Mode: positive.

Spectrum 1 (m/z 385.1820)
81.070 <4.4> = C6H9+
93.070 <4.5> = C7H9+
97.065 <9.5> = C6H9O+
99.044 <7.9> = C5H7O2+
109.101 <6.7> = C8H13+
111.080 <4.4> = C7H11O+
113.060 <6.2> = C6H9O2+
121.062 <12.7> = C6H10NaO+
123.042 <100.0> = C5H8NaO2+
123.080 <7.8> = C8H11O+
125.021 <5.0> = C4H6NaO3+
137.057 <63.7> = C6H10NaO2+
139.073 <5.0> = C6H12NaO2+
177.089 <14.0> = C9H14NaO2+
179.068 <14.3> = C8H12NaO3+
179.104 <5.5> = C9H16NaO2+
181.083 <18.1> = C8H14NaO3+
183.063 <6.8> = C7H12NaO4+
193.083 <13.0> = C9H14NaO3+
195.100 <5.6> = C9H16NaO3+
197.078 <43.0> = C8H14NaO4+
209.078 <3.7>
211.094 <6.9> = C9H16NaO4+
223.094 <4.8> = C10H16NaO4+
237.110 <67.8> = C11H18NaO4+
251.125 <7.5> = C12H20NaO4+
253.139 <5.6>
255.120 <25.7> = C11H20NaO5+
279.119 <6.7> = C13H20NaO5+
293.135 <9.5> = C14H22NaO5+
295.151 <4.7> = C14H24NaO5+
297.130 <4.1> = C13H22NaO6+
311.147 <36.4> = C14H24NaO6+
324.326 <34.2>
347.182 <3.8>
385.181 <83.7> = precursor
-> Best ion formula, uncertain: C17H30NaO8+. Retention 594 s.

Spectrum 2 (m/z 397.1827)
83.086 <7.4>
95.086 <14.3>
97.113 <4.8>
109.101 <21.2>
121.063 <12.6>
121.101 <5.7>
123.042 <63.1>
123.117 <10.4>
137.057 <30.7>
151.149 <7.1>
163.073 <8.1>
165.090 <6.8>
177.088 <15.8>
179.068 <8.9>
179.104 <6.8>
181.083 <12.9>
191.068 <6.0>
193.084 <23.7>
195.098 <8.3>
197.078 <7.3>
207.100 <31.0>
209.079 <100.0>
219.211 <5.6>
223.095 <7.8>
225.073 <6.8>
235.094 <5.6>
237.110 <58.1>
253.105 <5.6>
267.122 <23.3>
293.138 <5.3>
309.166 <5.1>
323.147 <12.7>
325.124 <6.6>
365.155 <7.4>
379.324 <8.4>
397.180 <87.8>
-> Small ions: 151.149 C11H19+, 123.117 C9H15+, 121.101 C9H13+, 109.101 C8H13+, 95.086 C7H11+, 83.086 C6H11+. Tentative formulas, best first: C18H30NaO8+, score 0.17. Retention 595 s.

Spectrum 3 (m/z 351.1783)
89.060 <2.8>
95.086 <1.8>
97.065 <3.0> = C6H9O+
99.044 <2.3>
109.101 <3.4> = C8H13+
121.062 <1.8>
123.042 <18.0> = C5H8NaO2+
123.080 <5.0> = C8H11O+
125.021 <1.8>
137.057 <3.4> = C6H10NaO2+
137.096 <1.9>
147.002 <1.9>
151.096 <6.0> = C6H15O4+
163.073 <2.8>
177.089 <4.3> = C9H14NaO2+
179.068 <9.2> = C8H12NaO3+
179.104 <2.0>
191.067 <2.0>
193.083 <7.8> = C9H14NaO3+
195.099 <2.2>
219.100 <3.1> = C11H16NaO3+
223.094 <2.0>
233.115 <7.6> = C12H18NaO3+
235.094 <18.4> = C11H16NaO4+
235.131 <2.6>
237.110 <10.3> = C11H18NaO4+
251.126 <6.0> = C12H20NaO4+
263.124 <3.4>
263.162 <2.3>
277.141 <4.2> = C14H22NaO4+
283.115 <3.5> = C12H20NaO6+
291.157 <7.3> = C15H24NaO4+
291.186 <1.7>
293.136 <70.9> = C14H22NaO5+
293.168 <2.2>
351.178 <100.0> = precursor
-> Likely formula C17H28O6 ([M+Na]+, ion C17H28NaO6+). Retention 596 s.

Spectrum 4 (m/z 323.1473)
81.070 <1.2> = C6H9+
95.086 <1.4> = C7H11+
97.065 <0.8>
99.044 <1.2> = C5H7O2+
100.047 <0.8>
107.086 <0.9>
109.101 <2.1> = C8H13+
111.080 <1.1> = C7H11O+
121.063 <1.0>
123.042 <7.5> = C5H8NaO2+
123.117 <1.5> = C9H15+
125.021 <1.1> = C4H6NaO3+
137.057 <2.2> = C6H10NaO2+
137.096 <1.1> = C9H13O+
161.132 <0.8>
163.072 <1.1> = C8H12NaO2+
165.053 <0.8>
165.090 <0.7>
177.089 <6.4> = C9H14NaO2+
179.068 <1.9> = C8H12NaO3+
191.067 <2.0> = C9H12NaO3+
193.084 <5.4> = C9H14NaO3+
205.084 <1.3> = C10H14NaO3+
209.079 <7.2> = C9H14NaO4+
219.100 <2.9> = C11H16NaO3+
223.096 <1.2> = C12H15O4+
235.094 <1.3> = C11H16NaO4+
235.131 <14.6> = C12H20NaO3+
237.110 <4.5> = C11H18NaO4+
248.893 <0.9>
249.110 <1.7> = C12H18NaO4+
263.126 <2.1> = C13H20NaO4+
265.076 <1.2>
265.105 <26.5> = C12H18NaO5+
277.141 <2.2> = C14H22NaO4+
323.147 <100.0> = precursor
-> Likely formula C15H24O6 ([M+Na]+, ion C15H24NaO6+). Retention 596 s.

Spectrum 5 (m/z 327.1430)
90.977 <6.0>
91.867 <4.7>
97.065 <5.7> = C6H9O+
99.044 <6.8> = C5H7O2+
109.101 <5.6> = C8H13+
111.080 <4.7> = C7H11O+
113.060 <4.4> = C6H9O2+
115.075 <4.9> = C6H11O2+
121.062 <30.8> = C6H10NaO+
121.101 <4.8> = C9H13+
123.042 <100.0> = C5H8NaO2+
123.081 <10.2> = C8H11O+
125.021 <24.8> = C4H6NaO3+
137.057 <96.3> = C6H10NaO2+
139.036 <5.0> = C5H8NaO3+
139.073 <12.4> = C6H12NaO2+
153.052 <4.4> = C6H10NaO3+
155.067 <5.6> = C6H12NaO3+
164.081 <6.2>
165.053 <4.9> = C7H10NaO3+
174.022 <6.1>
178.032 <10.4>
179.068 <10.0> = C8H12NaO3+
181.084 <18.1> = C8H14NaO3+
191.029 <17.1>
193.083 <8.5> = C9H14NaO3+
195.099 <5.7> = C9H16NaO3+
196.071 <6.5>
197.078 <75.7> = C8H14NaO4+
211.094 <4.9> = C9H16NaO4+
237.110 <13.3> = C11H18NaO4+
253.104 <30.9> = C11H18NaO5+
253.141 <6.9> = C12H22NaO4+
267.120 <4.6> = C12H20NaO5+
269.135 <5.9> = C12H22NaO5+
327.141 <76.4> = precursor
-> Likely formula C14H24O7 ([M+Na]+, ion C14H24NaO7+). Retention 597 s.

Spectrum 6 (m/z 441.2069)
90.977 <4.4>
95.086 <5.1> = C7H11+
109.101 <3.2>
121.063 <12.8> = C6H10NaO+
123.042 <100.0> = C5H8NaO2+
123.081 <5.5> = C8H11O+
125.021 <3.7>
137.057 <28.2> = C6H10NaO2+
151.073 <4.4> = C7H12NaO2+
153.052 <3.3>
156.955 <3.0>
163.073 <4.9> = C8H12NaO2+
165.053 <5.6> = C7H10NaO3+
177.089 <9.4> = C9H14NaO2+
179.069 <10.9> = C8H12NaO3+
181.083 <14.3> = C8H14NaO3+
193.084 <21.3> = C9H14NaO3+
195.100 <9.1> = C9H16NaO3+
197.079 <12.9> = C8H14NaO4+
209.079 <5.8> = C9H14NaO4+
221.081 <4.1> = C12H13O4+
221.116 <4.5> = C11H18NaO3+
223.095 <4.9> = C10H16NaO4+
235.094 <3.3>
235.131 <9.5> = C12H20NaO3+
237.109 <37.3> = C11H18NaO4+
251.126 <25.9> = C12H20NaO4+
253.106 <13.4> = C13H17O5+
253.140 <4.4> = C12H22NaO4+
267.121 <3.6>
279.123 <5.1>
293.136 <4.1> = C14H22NaO5+
295.153 <5.8> = C16H23O5+
311.148 <20.2>
311.179 <3.8>
-> Likely formula C20H34O9 ([M+Na]+, ion C20H34NaO9+). Retention 597 s.

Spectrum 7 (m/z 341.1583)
81.070 <4.3> = C6H9+
83.086 <8.3> = C6H11+
91.867 <6.5>
95.086 <12.6> = C7H11+
97.065 <11.4> = C6H9O+
97.101 <8.4> = C7H13+
107.085 <5.3> = C8H11+
109.065 <4.3> = C7H9O+
109.101 <17.6> = C8H13+
111.081 <4.5> = C7H11O+
111.116 <5.8> = C8H15+
113.060 <6.8> = C6H9O2+
115.075 <4.4> = C6H11O2+
121.062 <10.5> = C6H10NaO+
121.101 <9.0> = C9H13+
123.042 <52.1> = C5H8NaO2+
123.081 <7.0> = C8H11O+
123.117 <16.4> = C9H15+
137.057 <27.3> = C6H10NaO2+
137.096 <6.8> = C9H13O+
149.132 <5.0> = C11H17+
165.052 <4.6> = C7H10NaO3+
179.068 <12.8> = C8H12NaO3+
181.083 <8.0> = C8H14NaO3+
183.063 <12.3> = C7H12NaO4+
193.084 <23.2> = C9H14NaO3+
195.099 <6.1> = C9H16NaO3+
197.079 <9.8> = C8H14NaO4+
205.045 <5.2>
209.078 <27.7> = C9H14NaO4+
211.094 <17.0> = C9H16NaO4+
235.130 <5.3> = C12H20NaO3+
237.110 <21.0> = C11H18NaO4+
253.104 <9.3> = C11H18NaO5+
267.120 <18.7> = C12H20NaO5+
341.157 <100.0> = precursor
-> Likely formula C15H26O7 ([M+Na]+, ion C15H26NaO7+). Retention 598 s.

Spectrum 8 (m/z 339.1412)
81.070 <5.4> = C6H9+
83.086 <4.8> = C6H11+
95.086 <12.6> = C7H11+
97.101 <5.5> = C7H13+
109.101 <18.8> = C8H13+
111.005 <5.7> = C3H4NaO3+
121.062 <15.7> = C6H10NaO+
121.101 <11.6> = C9H13+
123.041 <39.3> = C5H8NaO2+
123.080 <6.9> = C8H11O+
123.117 <10.6> = C9H15+
125.021 <11.8> = C4H6NaO3+
137.057 <45.3> = C6H10NaO2+
137.096 <8.3> = C9H13O+
139.112 <5.1> = C9H15O+
163.074 <6.9> = C8H12NaO2+
164.081 <6.1>
179.068 <7.7> = C8H12NaO3+
181.084 <9.5> = C8H14NaO3+
191.068 <4.7> = C9H12NaO3+
193.084 <10.5> = C9H14NaO3+
195.099 <6.7> = C9H16NaO3+
207.099 <4.8> = C10H16NaO3+
209.079 <100.0> = C9H14NaO4+
223.094 <8.9> = C10H16NaO4+
235.130 <16.3> = C12H20NaO3+
237.109 <7.5> = C11H18NaO4+
251.090 <5.5> = C11H16NaO5+
251.124 <8.7>
263.126 <4.7> = C13H20NaO4+
265.104 <18.7> = C12H18NaO5+
267.119 <5.0> = C12H20NaO5+
279.121 <5.3> = C13H20NaO5+
281.101 <6.9>
321.278 <23.6>
339.141 <72.8> = precursor
-> Likely formula C15H24O7 ([M+Na]+, ion C15H24NaO7+). Retention 598 s.

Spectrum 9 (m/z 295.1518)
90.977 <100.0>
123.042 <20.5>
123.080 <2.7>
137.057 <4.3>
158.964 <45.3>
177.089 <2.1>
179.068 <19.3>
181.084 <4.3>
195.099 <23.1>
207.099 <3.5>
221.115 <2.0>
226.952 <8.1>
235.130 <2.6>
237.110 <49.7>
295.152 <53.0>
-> Best ion formula, uncertain: C14H24NaO5+. Retention 599 s.

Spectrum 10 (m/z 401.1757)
80.948 <5.6>
97.065 <11.1> = C6H9O+
107.086 <6.3> = C8H11+
113.059 <7.7> = C6H9O2+
121.062 <16.4> = C6H10NaO+
123.042 <100.0> = C5H8NaO2+
123.080 <9.9> = C8H11O+
123.117 <5.9> = C9H15+
125.020 <7.9> = C4H6NaO3+
137.057 <71.2> = C6H10NaO2+
153.053 <6.2> = C6H10NaO3+
165.052 <8.0> = C7H10NaO3+
179.053 <6.0>
179.067 <13.9> = C8H12NaO3+
181.083 <9.4> = C8H14NaO3+
195.099 <12.3> = C9H16NaO3+
197.079 <47.5> = C8H14NaO4+
211.094 <26.2> = C9H16NaO4+
239.089 <7.2> = C10H16NaO5+
253.106 <9.8> = C11H18NaO5+
271.115 <34.4> = C11H20NaO6+
312.299 <13.5>
327.142 <11.4> = C14H24NaO7+
401.172 <28.4>
-> Likely formula C17H30O9 ([M+Na]+, ion C17H30NaO9+). Retention 599 s.

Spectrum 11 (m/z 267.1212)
79.936 <1.6>
81.070 <2.0> = C6H9+
93.070 <1.7> = C7H9+
95.086 <4.7> = C7H11+
98.984 <2.6>
107.086 <2.4> = C8H11+
109.065 <4.3> = C7H9O+
109.101 <8.2> = C8H13+
113.060 <4.1> = C6H9O2+
121.101 <3.5> = C9H13+
123.042 <7.0> = C5H8NaO2+
123.080 <10.3> = C8H11O+
123.117 <4.3> = C9H15+
128.079 <1.9>
135.117 <2.7> = C10H15+
137.057 <5.1> = C6H10NaO2+
149.095 <1.9> = C10H13O+
150.065 <2.0>
151.075 <2.4> = C9H11O2+
153.053 <1.7> = C6H10NaO3+
169.047 <6.1> = C6H10NaO4+
169.086 <4.8> = C9H13O3+
179.068 <10.6> = C8H12NaO3+
179.104 <8.7> = C9H16NaO2+
191.068 <2.4> = C9H12NaO3+
193.083 <12.7> = C9H14NaO3+
209.078 <29.6> = C9H14NaO4+
209.117 <5.0> = C12H17O3+
249.110 <2.7> = C12H18NaO4+
249.818 <1.9>
267.120 <100.0> = precursor
-> Likely formula C12H20O5 ([M+Na]+, ion C12H20NaO5+). Retention 599 s.

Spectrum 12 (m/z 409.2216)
97.065 <5.9> = C6H9O+
109.101 <6.7> = C8H13+
123.042 <43.1> = C5H8NaO2+
123.080 <8.9> = C8H11O+
125.095 <5.6> = C8H13O+
137.057 <16.9> = C6H10NaO2+
137.096 <5.8> = C9H13O+
163.074 <6.0> = C8H12NaO2+
166.830 <6.0>
177.089 <13.8> = C9H14NaO2+
179.068 <49.0> = C8H12NaO3+
179.103 <24.5>
181.083 <10.8> = C8H14NaO3+
193.083 <12.7> = C9H14NaO3+
195.099 <22.8> = C9H16NaO3+
207.099 <6.5> = C10H16NaO3+
209.079 <11.1> = C9H14NaO4+
221.080 <5.3> = C12H13O4+
221.115 <9.9> = C11H18NaO3+
223.094 <20.0> = C10H16NaO4+
237.110 <83.3> = C11H18NaO4+
251.126 <10.6> = C12H20NaO4+
277.143 <7.9>
279.157 <9.7> = C14H24NaO4+
291.158 <13.9> = C15H24NaO4+
293.138 <8.8>
293.171 <6.2> = C15H26NaO4+
294.820 <5.1>
295.150 <8.1>
307.150 <5.9>
321.166 <6.3> = C16H26NaO5+
330.026 <5.8>
335.184 <11.0>
349.196 <7.7>
351.178 <17.8> = C17H28NaO6+
409.222 <100.0> = precursor
-> Likely formula C20H34O7 ([M+Na]+, ion C20H34NaO7+). A better scan would help confirm this. Retention 599 s.

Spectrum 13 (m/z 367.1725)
83.085 <4.1> = C6H11+
95.086 <5.4> = C7H11+
97.065 <6.5> = C6H9O+
109.101 <6.5> = C8H13+
113.059 <4.3> = C6H9O2+
121.062 <18.7> = C6H10NaO+
123.042 <100.0> = C5H8NaO2+
123.081 <6.9> = C8H11O+
123.117 <4.3> = C9H15+
125.021 <11.5> = C4H6NaO3+
137.057 <51.8> = C6H10NaO2+
162.997 <9.0>
163.073 <4.6> = C8H12NaO2+
164.081 <7.6>
165.052 <8.1> = C7H10NaO3+
177.089 <8.1> = C9H14NaO2+
179.068 <39.6> = C8H12NaO3+
181.084 <9.9> = C8H14NaO3+
193.084 <20.6> = C9H14NaO3+
195.062 <4.6> = C8H12NaO4+
195.100 <8.6> = C9H16NaO3+
209.079 <10.6> = C9H14NaO4+
223.094 <5.0> = C10H16NaO4+
235.094 <11.0> = C11H16NaO4+
235.130 <9.6> = C12H20NaO3+
237.110 <95.0> = C11H18NaO4+
249.109 <7.8> = C12H18NaO4+
251.126 <6.2> = C12H20NaO4+
253.104 <7.0> = C11H18NaO5+
279.159 <4.4> = C16H23O4+
293.136 <18.3> = C14H22NaO5+
307.152 <7.3> = C15H24NaO5+
309.130 <10.9> = C14H22NaO6+
309.167 <16.8> = C15H26NaO5+
349.310 <10.0>
367.173 <88.1> = precursor
-> Likely formula C17H28O7 ([M+Na]+, ion C17H28NaO7+). Retention 600 s.

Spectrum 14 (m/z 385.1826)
95.086 <4.8> = C7H11+
97.065 <8.9> = C6H9O+
109.101 <5.0> = C8H13+
113.060 <4.6> = C6H9O2+
121.063 <10.3> = C6H10NaO+
121.100 <4.4> = C9H13+
123.042 <100.0> = C5H8NaO2+
123.081 <7.8> = C8H11O+
125.021 <5.1> = C4H6NaO3+
135.078 <5.8> = C7H12NaO+
137.058 <47.9> = C6H10NaO2+
139.073 <6.5> = C6H12NaO2+
155.068 <3.8>
163.072 <3.7>
165.052 <7.1> = C7H10NaO3+
177.089 <6.9> = C9H14NaO2+
179.068 <19.8> = C8H12NaO3+
181.083 <18.4> = C8H14NaO3+
183.062 <10.2> = C7H12NaO4+
193.083 <16.8> = C9H14NaO3+
195.099 <8.8> = C9H16NaO3+
197.078 <38.2> = C8H14NaO4+
211.093 <6.1> = C9H16NaO4+
223.095 <7.2> = C10H16NaO4+
225.073 <3.9>
237.110 <55.5> = C11H18NaO4+
239.089 <5.7> = C10H16NaO5+
251.126 <5.2> = C12H20NaO4+
253.104 <4.3> = C11H18NaO5+
255.120 <24.1> = C11H20NaO5+
279.122 <4.6> = C15H19O5+
293.136 <6.7> = C14H22NaO5+
311.146 <33.5> = C14H24NaO6+
324.326 <13.6>
350.313 <5.0>
385.182 <75.3> = precursor
-> Best ion formula, uncertain: C17H30NaO8+. Retention 600 s.

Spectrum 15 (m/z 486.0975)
91.867 <4.1>
97.065 <3.4>
101.060 <3.8>
109.101 <5.1> = C8H13+
113.059 <3.8>
121.101 <3.7>
123.080 <4.2> = C8H11O+
123.117 <5.6> = C9H15+
133.101 <8.7> = C10H13+
134.105 <3.6>
178.032 <4.2> = C9H8NOS+
190.032 <100.0> = C10H8NOS+
191.040 <4.2>
249.071 <3.3>
281.345 <4.4>
295.057 <4.1>
379.057 <32.6> = C20H15N2O2S2+
413.233 <4.9>
431.748 <3.6>
486.099 <85.0> = precursor
-> Best ion formula, uncertain: C23H24N3O3S3+. A better scan would help confirm this. Retention 601 s.

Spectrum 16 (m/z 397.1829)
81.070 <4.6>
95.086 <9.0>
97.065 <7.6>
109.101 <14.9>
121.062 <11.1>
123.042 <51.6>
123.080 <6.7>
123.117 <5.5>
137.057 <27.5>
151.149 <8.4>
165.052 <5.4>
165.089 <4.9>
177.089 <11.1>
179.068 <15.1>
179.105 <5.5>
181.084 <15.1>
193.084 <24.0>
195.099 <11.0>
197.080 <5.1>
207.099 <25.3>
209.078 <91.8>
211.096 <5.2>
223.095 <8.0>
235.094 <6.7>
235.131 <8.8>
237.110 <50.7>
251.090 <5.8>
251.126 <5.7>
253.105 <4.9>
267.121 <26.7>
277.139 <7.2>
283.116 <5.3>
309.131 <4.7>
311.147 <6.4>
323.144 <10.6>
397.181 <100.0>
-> Small ions: 151.149 C11H19+, 123.117 C9H15+, 109.101 C8H13+, 97.065 C6H9O+, 95.086 C7H11+. Tentative formulas, best first: C18H30NaO8+, score 0.18. Retention 601 s.

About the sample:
Organism: Escherichia coli
MS platform: Q Exactive
Preparation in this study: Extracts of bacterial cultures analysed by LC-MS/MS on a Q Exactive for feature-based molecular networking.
Strain: Nissle
Data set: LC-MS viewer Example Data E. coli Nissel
Tags: LC-MS viewer, Feature-based Molecular Networking, Metabolomics, Test Data, KO Mutant, E. coli Nissel
MassIVE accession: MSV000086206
